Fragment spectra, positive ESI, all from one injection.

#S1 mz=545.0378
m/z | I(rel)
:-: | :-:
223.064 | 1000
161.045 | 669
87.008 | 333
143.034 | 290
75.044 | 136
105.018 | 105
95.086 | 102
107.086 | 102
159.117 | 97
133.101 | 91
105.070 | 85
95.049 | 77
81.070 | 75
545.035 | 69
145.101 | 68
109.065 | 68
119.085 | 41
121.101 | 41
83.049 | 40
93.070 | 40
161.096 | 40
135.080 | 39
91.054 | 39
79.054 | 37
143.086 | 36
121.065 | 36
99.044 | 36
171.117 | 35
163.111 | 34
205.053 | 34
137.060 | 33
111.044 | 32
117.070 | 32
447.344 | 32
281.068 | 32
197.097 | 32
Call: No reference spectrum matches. Candidate ion formulas, none certain: C24H17O13S+, score 0.83. If C24H17O13S+: main product ions: 143.034 C6H7O4+, 105.070 C8H9+, 105.018 C3H5O4+, 95.049 C6H7O+, 87.008 C3H3O3+, 83.049 C5H7O+. It comes off at 7.7 min.

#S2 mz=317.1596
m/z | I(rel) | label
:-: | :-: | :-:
141.055 | 1000 | C7H9O3+
243.123 | 981 | C12H19O5+
187.060 | 782 | C8H11O5+
159.065 | 321 | C7H11O4+
257.138 | 308 | C13H21O5+
97.065 | 209 | C6H9O+
197.117 | 190 | C11H17O3+
285.131 | 173 | 
239.126 | 146 | 
123.044 | 113 | C7H7O2+
225.111 | 88 | 
155.070 | 86 | C8H11O3+
99.044 | 84 | C5H7O2+
195.138 | 79 | C12H19O2+
137.060 | 68 | C8H9O2+
183.065 | 65 | C9H11O4+
215.143 | 65 | 
253.142 | 63 | 
165.055 | 60 | C9H9O3+
139.075 | 60 | C8H11O2+
219.101 | 59 | C13H15O3+
197.133 | 58 | 
197.081 | 54 | C10H13O4+
299.164 | 52 | 
109.101 | 51 | C8H13+
157.101 | 47 | C12H13+
267.140 | 45 | 
213.148 | 44 | C12H21O3+
151.112 | 44 | C10H15O+
227.164 | 44 | C13H23O3+
211.060 | 42 | 
137.096 | 42 | C9H13O+
111.080 | 39 | 
155.085 | 39 | 
221.115 | 39 | 
93.070 | 39 | 
Call: Likely formula C15H24O7 ([M+H]+, ion C15H25O7+). It comes off at 7.7 min.

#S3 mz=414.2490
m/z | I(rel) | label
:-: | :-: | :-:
165.091 | 1000 | C10H13O2+
197.117 | 509 | C11H17O3+
109.065 | 379 | C7H9O+
95.049 | 288 | C6H7O+
303.195 | 208 | C19H27O3+
81.070 | 201 | C6H9+
271.169 | 165 | C18H23O2+
125.096 | 161 | C8H13O+
107.086 | 155 | C8H11+
163.112 | 151 | C11H15O+
126.091 | 149 | C7H12NO+
200.128 | 147 | C10H18NO3+
137.096 | 137 | C9H13O+
379.174 | 123 | 
347.149 | 117 | 
319.154 | 111 | C18H23O5+
365.159 | 103 | 
378.227 | 93 | C21H32NO5+
161.096 | 89 | C11H13O+
203.107 | 88 | C13H15O2+
93.070 | 87 | C7H9+
179.107 | 83 | C11H15O2+
301.143 | 79 | C18H21O4+
157.086 | 79 | C8H13O3+
183.117 | 79 | C14H15+
215.144 | 79 | 
365.197 | 78 | C20H29O6+
287.128 | 77 | 
243.174 | 75 | 
165.127 | 73 | C11H17O+
201.127 | 70 | C14H17O+
157.101 | 66 | C12H13+
346.202 | 65 | C20H28NO4+
135.081 | 64 | C9H11O+
259.133 | 63 | 
119.086 | 63 | C9H11+
Call: Likely formula C21H35NO7 ([M+H]+, ion C21H36NO7+). It comes off at 7.7 min.

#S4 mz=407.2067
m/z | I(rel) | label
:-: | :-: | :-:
407.207 | 1000 | C22H31O7+ precursor
389.198 | 763 | 
119.086 | 730 | C9H11+
311.164 | 676 | C20H23O3+
329.174 | 662 | C20H25O4+
269.153 | 643 | C18H21O2+
109.065 | 636 | C7H9O+
185.096 | 585 | C13H13O+
107.086 | 566 | C8H11+
283.137 | 544 | 
183.117 | 536 | C14H15+
357.170 | 526 | C21H25O5+
135.080 | 521 | C9H11O+
173.096 | 519 | C12H13O+
283.169 | 509 | C19H23O2+
215.107 | 507 | C14H15O2+
171.117 | 499 | C13H15+
189.091 | 497 | C12H13O2+
95.049 | 492 | C6H7O+
159.081 | 481 | C11H11O+
371.184 | 476 | C22H27O5+
145.101 | 476 | C11H13+
297.148 | 475 | C19H21O3+
241.123 | 474 | 
255.138 | 472 | C17H19O2+
93.070 | 471 | C7H9+
143.086 | 471 | C11H11+
269.119 | 469 | 
199.112 | 454 | C14H15O+
123.081 | 452 | C8H11O+
227.108 | 451 | C15H15O2+
81.070 | 448 | C6H9+
95.086 | 436 | C7H11+
287.128 | 433 | C17H19O4+
315.159 | 431 | C19H23O4+
133.101 | 430 | C10H13+
Call: Likely formula C22H30O7 ([M+H]+, ion C22H31O7+). It comes off at 7.5 min.

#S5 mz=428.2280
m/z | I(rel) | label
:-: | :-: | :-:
393.193 | 1000 | 
361.165 | 771 | C20H25O6+
333.170 | 726 | C19H25O5+
379.179 | 677 | 
315.158 | 651 | C19H23O4+
301.143 | 597 | C18H21O4+
375.180 | 502 | C21H27O6+
347.186 | 485 | C20H27O5+
343.154 | 452 | C20H23O5+
255.138 | 388 | 
287.163 | 365 | C18H23O3+
319.154 | 364 | C18H23O5+
273.148 | 363 | 
287.128 | 347 | 
379.129 | 340 | 
351.181 | 328 | C19H27O6+
283.132 | 324 | C18H19O3+
273.115 | 323 | 
393.150 | 323 | 
329.138 | 318 | C19H21O5+
227.108 | 301 | 
297.148 | 301 | C19H21O3+
333.132 | 300 | 
411.211 | 294 | 
241.125 | 272 | 
109.065 | 271 | C7H9O+
411.155 | 271 | 
329.175 | 269 | C20H25O4+
365.159 | 268 | C19H25O7+
245.118 | 266 | 
351.143 | 261 | C18H23O7+
199.112 | 255 | C14H15O+
99.044 | 253 | C5H7O2+
259.134 | 251 | 
269.152 | 248 | 
205.122 | 246 | C13H17O2+
Call: Likely formula C21H30O8 ([M+NH4]+, ion C21H34NO8+). It comes off at 7.7 min.

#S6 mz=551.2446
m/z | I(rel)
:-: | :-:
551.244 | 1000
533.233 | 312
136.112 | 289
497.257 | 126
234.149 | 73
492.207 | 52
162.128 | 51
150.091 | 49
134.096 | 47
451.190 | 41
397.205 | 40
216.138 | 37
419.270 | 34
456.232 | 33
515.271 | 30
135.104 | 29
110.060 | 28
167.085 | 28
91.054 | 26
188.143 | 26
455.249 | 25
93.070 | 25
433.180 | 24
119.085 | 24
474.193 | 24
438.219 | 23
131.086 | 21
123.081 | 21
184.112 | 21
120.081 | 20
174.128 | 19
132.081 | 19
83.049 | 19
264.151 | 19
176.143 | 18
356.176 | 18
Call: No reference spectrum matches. No confident formula. Losses from the precursor: H2O to 533.233. Small ions: 174.128 C12H16N+, 162.128 C11H16N+, 150.091 C9H12NO+, 136.112 C9H14N+, 134.096 C9H12N+, 132.081 C9H10N+, 131.086 C10H11+, 123.081 C8H11O+, 120.081 C8H10N+, 119.085 C9H11+, 110.060 C6H8NO+, 93.070 C7H9+, 91.054 C7H7+, 83.049 C5H7O+. It comes off at 7.6 min.

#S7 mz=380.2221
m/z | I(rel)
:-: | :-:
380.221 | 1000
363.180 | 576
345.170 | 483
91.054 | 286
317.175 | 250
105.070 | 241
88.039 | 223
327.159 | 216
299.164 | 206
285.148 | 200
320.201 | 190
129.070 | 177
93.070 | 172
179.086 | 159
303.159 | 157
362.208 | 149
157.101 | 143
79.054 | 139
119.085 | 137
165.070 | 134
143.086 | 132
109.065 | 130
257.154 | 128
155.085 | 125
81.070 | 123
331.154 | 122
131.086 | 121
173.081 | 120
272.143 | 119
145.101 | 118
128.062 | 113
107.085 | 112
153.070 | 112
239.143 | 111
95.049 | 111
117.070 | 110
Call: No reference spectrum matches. No confident formula. Losses from the precursor: C2H4O2 to 320.201. Small ions: 157.101 C12H13+, 155.085 C12H11+, 145.101 C11H13+, 143.086 C11H11+, 131.086 C10H11+, 129.070 C10H9+, 119.085 C9H11+, 117.070 C9H9+, 109.065 C7H9O+, 107.085 C8H11+, 105.070 C8H9+, 95.049 C6H7O+, 93.070 C7H9+, 91.054 C7H7+, 88.039 C3H6NO2+, 81.070 C6H9+, 79.054 C6H7+. Often a marker: 91.054 (benzyl or tropylium); isomers are possible. It comes off at 7.5 min.

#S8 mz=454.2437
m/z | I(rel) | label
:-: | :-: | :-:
419.212 | 1000 | 
401.196 | 669 | C23H29O6+
341.174 | 579 | C21H25O4+
119.085 | 471 | C9H11+
387.184 | 467 | 
391.171 | 427 | 
373.203 | 416 | 
405.145 | 411 | 
359.185 | 400 | C21H27O5+
359.148 | 400 | 
327.159 | 399 | C20H23O4+
419.164 | 396 | 
107.085 | 383 | C8H11+
405.200 | 380 | 
299.127 | 367 | 
133.101 | 365 | C10H13+
299.160 | 362 | 
437.170 | 355 | 
369.170 | 348 | C22H25O5+
105.070 | 346 | C8H9+
173.095 | 337 | C12H13O+
323.164 | 325 | C21H23O3+
109.065 | 322 | C7H9O+
373.160 | 320 | 
377.155 | 317 | 
131.085 | 316 | C10H11+
281.154 | 309 | 
93.070 | 305 | C7H9+
197.133 | 303 | C15H17+
95.049 | 301 | C6H7O+
171.117 | 299 | C13H15+
331.153 | 295 | 
341.137 | 295 | C20H21O5+
135.080 | 294 | C9H11O+
163.075 | 292 | C10H11O2+
95.086 | 289 | C7H11+
Call: Likely formula C23H32O8 ([M+NH4]+, ion C23H36NO8+). It comes off at 7.6 min.

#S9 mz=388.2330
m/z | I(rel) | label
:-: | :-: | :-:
226.180 | 1000 | C13H24NO2+
208.170 | 577 | C13H22NO+
293.138 | 155 | C16H21O5+
321.133 | 145 | 
233.117 | 131 | 
261.112 | 131 | 
339.144 | 126 | 
275.128 | 97 | C16H19O4+
307.154 | 95 | C17H23O5+
353.161 | 95 | 
289.107 | 91 | 
321.169 | 89 | C18H25O5+
279.123 | 83 | 
180.175 | 80 | C12H22N+
201.091 | 79 | C13H13O2+
243.102 | 76 | 
311.148 | 73 | C16H23O6+
297.132 | 73 | 
173.096 | 71 | C12H13O+
191.106 | 68 | C12H15O2+
219.137 | 64 | 
296.187 | 61 | C16H26NO4+
247.132 | 61 | 
215.107 | 60 | 
159.080 | 59 | C11H11O+
177.091 | 58 | C11H13O2+
307.117 | 58 | 
289.143 | 58 | C17H21O4+
303.159 | 57 | C18H23O4+
219.102 | 57 | 
145.102 | 56 | C11H13+
107.086 | 56 | C8H11+
247.096 | 56 | 
205.122 | 55 | C13H17O2+
325.165 | 55 | C17H25O6+
229.086 | 55 | 
Call: Ion formula probably C19H34NO7+. It comes off at 7.6 min.

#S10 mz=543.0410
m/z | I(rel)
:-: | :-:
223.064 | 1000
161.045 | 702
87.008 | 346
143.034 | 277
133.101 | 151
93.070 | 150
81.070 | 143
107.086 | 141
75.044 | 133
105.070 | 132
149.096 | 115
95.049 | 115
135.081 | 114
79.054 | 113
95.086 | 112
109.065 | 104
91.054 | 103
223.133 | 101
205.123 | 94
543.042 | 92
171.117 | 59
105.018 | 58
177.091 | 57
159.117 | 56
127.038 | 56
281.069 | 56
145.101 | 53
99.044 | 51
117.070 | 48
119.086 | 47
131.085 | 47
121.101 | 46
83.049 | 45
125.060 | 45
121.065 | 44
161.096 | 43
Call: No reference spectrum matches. No confident formula. Small ions: 171.117 C13H15+, 161.045 C6H9O5+, 159.117 C12H15+, 149.096 C10H13O+, 145.101 C11H13+, 143.034 C6H7O4+, 135.081 C9H11O+, 133.101 C10H13+, 109.065 C7H9O+, 107.086 C8H11+, 105.070 C8H9+, 105.018 C3H5O4+, 99.044 C5H7O2+, 95.086 C7H11+, 95.049 C6H7O+, 93.070 C7H9+, 91.054 C7H7+, 87.008 C3H3O3+, 81.070 C6H9+, 79.054 C6H7+, 75.044 C3H7O2+. It comes off at 7.7 min.

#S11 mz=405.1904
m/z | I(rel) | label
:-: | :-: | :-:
405.189 | 1000 | C22H29O7+ precursor
387.175 | 116 | 
327.159 | 116 | C20H23O4+
107.085 | 105 | C8H11+
135.080 | 97 | C9H11O+
345.170 | 97 | C20H25O5+
109.065 | 95 | C7H9O+
157.101 | 94 | C12H13+
119.085 | 92 | C9H11+
299.165 | 92 | C19H23O3+
161.096 | 87 | C11H13O+
267.139 | 87 | C18H19O2+
93.070 | 86 | C7H9+
133.101 | 83 | C10H13+
145.101 | 81 | C11H13+
95.086 | 80 | C7H11+
121.101 | 80 | C9H13+
105.070 | 79 | C8H9+
143.086 | 79 | C11H11+
341.176 | 78 | C21H25O4+
173.096 | 78 | C12H13O+
295.133 | 78 | C19H19O3+
95.049 | 76 | C6H7O+
327.196 | 76 | C21H27O3+
151.075 | 75 | C9H11O2+
313.143 | 75 | C19H21O4+
373.167 | 75 | 
183.117 | 75 | C14H15+
171.116 | 72 | C13H15+
359.185 | 71 | C21H27O5+
131.086 | 71 | C10H11+
147.081 | 70 | C10H11O+
239.143 | 69 | C17H19O+
123.081 | 68 | C8H11O+
91.054 | 67 | C7H7+
81.070 | 66 | C6H9+
Call: Likely formula C22H28O7 ([M+H]+, ion C22H29O7+). It comes off at 7.8 min.

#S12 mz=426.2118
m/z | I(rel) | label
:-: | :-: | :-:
391.172 | 1000 | 
331.154 | 809 | C19H23O5+
409.186 | 796 | C21H29O8+
377.159 | 778 | C20H25O7+
359.149 | 645 | C20H23O6+
313.143 | 582 | C19H21O4+
345.169 | 516 | C20H25O5+
285.148 | 467 | C18H21O3+
313.179 | 424 | C20H25O3+
271.133 | 406 | 
363.180 | 401 | C20H27O6+
373.161 | 390 | 
317.138 | 374 | C18H21O5+
299.128 | 373 | C18H19O4+
243.138 | 364 | C16H19O2+
119.086 | 361 | C9H11+
288.195 | 353 | C18H26NO2+
349.165 | 351 | C19H25O6+
109.065 | 344 | C7H9O+
373.202 | 328 | 
253.124 | 327 | 
173.096 | 325 | C12H13O+
289.143 | 317 | C17H21O4+
341.138 | 311 | C20H21O5+
345.207 | 303 | 
93.070 | 300 | C7H9+
299.163 | 293 | C19H23O3+
359.186 | 292 | 
203.106 | 289 | C13H15O2+
391.214 | 288 | 
303.160 | 284 | C18H23O4+
257.153 | 282 | C17H21O2+
107.085 | 275 | C8H11+
229.122 | 275 | C15H17O2+
157.101 | 260 | C12H13+
189.091 | 257 | C12H13O2+
Call: Ion formula C21H32NO8+; adduct and structure open. It comes off at 7.5 min.

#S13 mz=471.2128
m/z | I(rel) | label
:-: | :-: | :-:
365.149 | 1000 | C21H21N2O4+
439.186 | 979 | C24H27N2O6+
397.175 | 484 | C22H25N2O5+
323.139 | 478 | C19H19N2O3+
471.213 | 285 | C25H31N2O7+ precursor
407.160 | 196 | C23H23N2O5+
361.156 | 181 | C22H21N2O3+
421.175 | 155 | C24H25N2O5+
337.153 | 120 | C17H23NO6+•
305.128 | 114 | C19H17N2O2+
300.123 | 110 | C17H18NO4+
95.086 | 108 | C7H11+
119.085 | 92 | C9H11+
95.049 | 92 | C6H7O+
107.085 | 92 | C8H11+
389.153 | 87 | 
379.165 | 86 | C22H23N2O4+
159.080 | 86 | C11H11O+
91.054 | 85 | C7H7+
105.070 | 84 | C8H9+
272.128 | 83 | C16H18NO3+
311.137 | 83 | 
133.101 | 83 | C10H13+
149.096 | 79 | C10H13O+
131.086 | 78 | C10H11+
135.081 | 78 | C9H11O+
109.065 | 77 | C7H9O+
121.065 | 72 | C8H9O+
157.101 | 72 | C12H13+
347.140 | 71 | 
81.070 | 71 | C6H9+
123.080 | 70 | C8H11O+
121.101 | 70 | C9H13+
93.070 | 69 | C7H9+
171.117 | 67 | C13H15+
83.049 | 67 | C5H7O+
Call: Ion formula probably C25H31N2O7+. It comes off at 7.7 min.

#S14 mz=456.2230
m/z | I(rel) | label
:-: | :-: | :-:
265.105 | 1000 | 
374.123 | 925 | 
389.155 | 718 | 
180.029 | 693 | C8H6NO4+
361.165 | 690 | C20H25O6+
421.181 | 669 | 
235.096 | 601 | C13H15O4+
407.168 | 600 | 
343.154 | 571 | C20H23O5+
439.195 | 516 | C22H31O9+
329.138 | 501 | C19H21O5+
135.081 | 479 | C9H11O+
283.133 | 463 | 
301.143 | 436 | 
212.055 | 420 | C9H10NO5+
393.194 | 407 | 
311.127 | 401 | C19H19O4+
379.177 | 388 | C20H27O7+
403.221 | 388 | C19H33NO8+•
107.086 | 386 | C8H11+
173.096 | 386 | C12H13O+
403.175 | 381 | C22H27O7+
343.191 | 380 | C21H27O4+
241.122 | 379 | C16H17O2+
95.049 | 375 | C6H7O+
389.206 | 366 | C18H31NO8+•
347.149 | 365 | C19H23O6+
187.112 | 359 | C13H15O+
193.086 | 347 | C11H13O3+
314.101 | 342 | C14H18O8+•
189.091 | 339 | C12H13O2+
145.101 | 337 | C11H13+
223.094 | 333 | 
315.159 | 333 | C19H23O4+
133.101 | 327 | C10H13+
357.133 | 327 | C20H21O6+
Call: Ion formula C22H34NO9+; adduct and structure open. It comes off at 7.6 min.

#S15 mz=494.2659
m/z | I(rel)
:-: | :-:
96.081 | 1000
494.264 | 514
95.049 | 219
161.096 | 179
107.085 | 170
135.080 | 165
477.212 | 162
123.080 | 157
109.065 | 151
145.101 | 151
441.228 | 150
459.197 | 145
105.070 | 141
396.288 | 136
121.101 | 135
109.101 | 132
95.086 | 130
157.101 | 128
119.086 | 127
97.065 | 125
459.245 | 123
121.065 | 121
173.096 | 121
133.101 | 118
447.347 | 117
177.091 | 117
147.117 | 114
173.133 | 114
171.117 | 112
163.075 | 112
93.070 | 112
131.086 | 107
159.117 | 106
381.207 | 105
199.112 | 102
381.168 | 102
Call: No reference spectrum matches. Candidate ion formulas, none certain: C26H41NO6P+, score 0.13. Losses from the precursor: H3PO4 to 396.288. Small ions: 173.133 C13H17+, 171.117 C13H15+, 159.117 C12H15+, 157.101 C12H13+, 147.117 C11H15+, 145.101 C11H13+, 135.080 C9H11O+, 133.101 C10H13+, 131.086 C10H11+, 123.080 C8H11O+, 121.101 C9H13+, 121.065 C8H9O+, 119.086 C9H11+, 109.101 C8H13+, 109.065 C7H9O+, 107.085 C8H11+, 105.070 C8H9+, 97.065 C6H9O+, 96.081 C6H10N+, 95.086 C7H11+, 95.049 C6H7O+, 93.070 C7H9+. It comes off at 7.8 min.

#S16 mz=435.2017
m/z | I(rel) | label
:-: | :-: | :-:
435.204 | 1000 | C23H31O8+ precursor
107.085 | 349 | C8H11+
119.085 | 340 | C9H11+
105.070 | 312 | C8H9+
95.049 | 296 | C6H7O+
123.080 | 295 | C8H11O+
109.065 | 285 | C7H9O+
81.070 | 275 | C6H9+
135.080 | 275 | C9H11O+
121.101 | 263 | C9H13+
131.085 | 258 | C10H11+
149.096 | 252 | C10H13O+
95.086 | 249 | C7H11+
357.169 | 246 | C21H25O5+
145.101 | 245 | C11H13+
151.076 | 242 | C9H11O2+
133.101 | 240 | C10H13+
109.101 | 240 | C8H13+
93.070 | 236 | C7H9+
339.159 | 220 | C21H23O4+
161.096 | 219 | C11H13O+
417.184 | 208 | 
159.081 | 208 | C11H11O+
157.101 | 202 | C12H13+
325.144 | 201 | C20H21O4+
99.044 | 198 | C5H7O2+
171.117 | 193 | C13H15+
215.107 | 190 | C14H15O2+
83.049 | 189 | C5H7O+
91.054 | 189 | C7H7+
191.107 | 188 | C12H15O2+
85.065 | 187 | C5H9O+
147.081 | 186 | C10H11O+
173.096 | 186 | C12H13O+
165.091 | 181 | C10H13O2+
147.117 | 177 | C11H15+
Call: Ion formula probably C23H31O8+. It comes off at 7.7 min.

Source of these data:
Source given for the study: environmental samples
MS platform: Q Exactive
Study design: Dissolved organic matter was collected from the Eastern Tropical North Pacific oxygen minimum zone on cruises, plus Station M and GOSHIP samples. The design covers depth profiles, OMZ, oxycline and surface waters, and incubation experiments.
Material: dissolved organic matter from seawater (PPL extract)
Extract: solid phase extraction (PPL), methanol
Method: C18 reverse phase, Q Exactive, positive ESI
Data set: Lab ETNP 2017 and 2018
